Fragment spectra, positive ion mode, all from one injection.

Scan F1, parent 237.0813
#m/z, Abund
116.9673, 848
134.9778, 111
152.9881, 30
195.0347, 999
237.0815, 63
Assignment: Likely calcium adduct ion: CaC8H21O3S+. tR 14.7 min.

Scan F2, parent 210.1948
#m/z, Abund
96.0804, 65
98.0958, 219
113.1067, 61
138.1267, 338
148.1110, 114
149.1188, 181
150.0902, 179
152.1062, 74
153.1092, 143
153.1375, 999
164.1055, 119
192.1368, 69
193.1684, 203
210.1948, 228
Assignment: C12H24N3+; most likely C12H23N3 as [M+H]+. No structure assigned. tR 14.8 min.
Peak assignments: 96.0804 = C6H10N+ | 98.0958 = C6H12N+ | 113.1067 = C6H13N2+ (loss of C6H11N) | 138.1267 = C9H16N+ (loss of C3H8N2) | 149.1188 = C10H15N+• | 153.1375 = C9H17N2+ (loss of C3H7N) | 193.1684 = C12H21N2+ (loss of NH3) | 210.1948 = C12H24N3+ (precursor)

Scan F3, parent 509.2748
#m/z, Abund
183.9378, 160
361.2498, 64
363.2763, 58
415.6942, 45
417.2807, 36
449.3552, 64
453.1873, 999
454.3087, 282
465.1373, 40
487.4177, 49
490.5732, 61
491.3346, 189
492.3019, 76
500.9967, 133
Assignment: Ion formula probably C29H43NaO4P+. Another ion of the same compound would help confirm this. tR 14.9 min.

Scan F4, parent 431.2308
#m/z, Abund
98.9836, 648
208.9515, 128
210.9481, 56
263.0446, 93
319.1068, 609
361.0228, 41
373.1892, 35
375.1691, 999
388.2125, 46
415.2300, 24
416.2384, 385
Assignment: Precursor loses C4H8 to 375.1691. Ranked ion formulas (unconfirmed): C25H36O4P+ (score 0.39, explains 60%). tR 15.0 min.

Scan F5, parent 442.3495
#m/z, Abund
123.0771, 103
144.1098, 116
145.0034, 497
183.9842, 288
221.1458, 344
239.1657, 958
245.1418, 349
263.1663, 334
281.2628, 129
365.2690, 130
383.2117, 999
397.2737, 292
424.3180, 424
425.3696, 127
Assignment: Ion formula probably C25H48NO5+. This scan alone may not settle the call. tR 15.1 min.

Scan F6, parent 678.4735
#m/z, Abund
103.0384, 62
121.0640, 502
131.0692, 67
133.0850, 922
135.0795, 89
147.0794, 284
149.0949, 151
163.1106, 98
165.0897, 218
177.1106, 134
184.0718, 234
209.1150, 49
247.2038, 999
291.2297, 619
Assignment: C35H68NO11+; most likely C35H64O11 as [M+NH4]+. No structure assigned. tR 15.1 min.
Possible structures for C35H64O11 [M+NH4]+ (probability): 0.44 CCCCCCCCCc1ccc(OCCOCCOCCOCCOCCOCCOCCOCCOCCOCCO)cc1 | 0.56 something else
Peak assignments: 103.0384 = C4H7O3+ | 121.0640 = C8H9O+ | 131.0692 = C6H11O3+ | 133.0850 = C6H13O3+ | 135.0795 = C9H11O+ | 147.0794 = C10H11O+ | 149.0949 = C10H13O+ | 163.1106 = C11H15O+ | 165.0897 = C10H13O2+ | 177.1106 = C8H17O4+ | 184.0718 = C9H12O4+• | 209.1150 = C12H17O3+ | 247.2038 = C17H27O+ | 291.2297 = C19H31O2+

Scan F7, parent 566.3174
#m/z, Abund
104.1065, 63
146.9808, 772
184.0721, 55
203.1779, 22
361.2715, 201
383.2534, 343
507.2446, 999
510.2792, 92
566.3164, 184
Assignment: C28H50NNaO7P+; most likely C28H50NO7P as [M+Na]+. No structure assigned. Likely class: Glycerophospholipids. tR 15.2 min.
Peak assignments: 104.1065 = C5H14NO+ | 146.9808 = C2H5NaO4P+ | 361.2715 = C23H37O3+ | 507.2446 = C25H41NaO7P+ (loss of C3H9N) | 566.3164 = C28H50NNaO7P+ (precursor)

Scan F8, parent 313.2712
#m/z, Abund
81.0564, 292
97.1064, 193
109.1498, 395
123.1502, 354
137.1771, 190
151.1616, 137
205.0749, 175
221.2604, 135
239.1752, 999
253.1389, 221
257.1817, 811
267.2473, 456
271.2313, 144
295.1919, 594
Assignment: The ion is C19H37O3+. This scan alone may not settle the call. Some main peaks are unassigned, so the spectrum may be mixed. tR 15.3 min.

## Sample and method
Organism or sample type: Mus musculus
Preparation in this study: Modified Folch chloroform-methanol-water extraction; lipid layer in methanol; nanoUPLC HSS T3 column, 90 min gradient; Velos Orbitrap, HCD and CID, positive mode.
Method: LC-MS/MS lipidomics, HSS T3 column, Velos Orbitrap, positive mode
Material: lung
Strain: C57BL/6J
Title: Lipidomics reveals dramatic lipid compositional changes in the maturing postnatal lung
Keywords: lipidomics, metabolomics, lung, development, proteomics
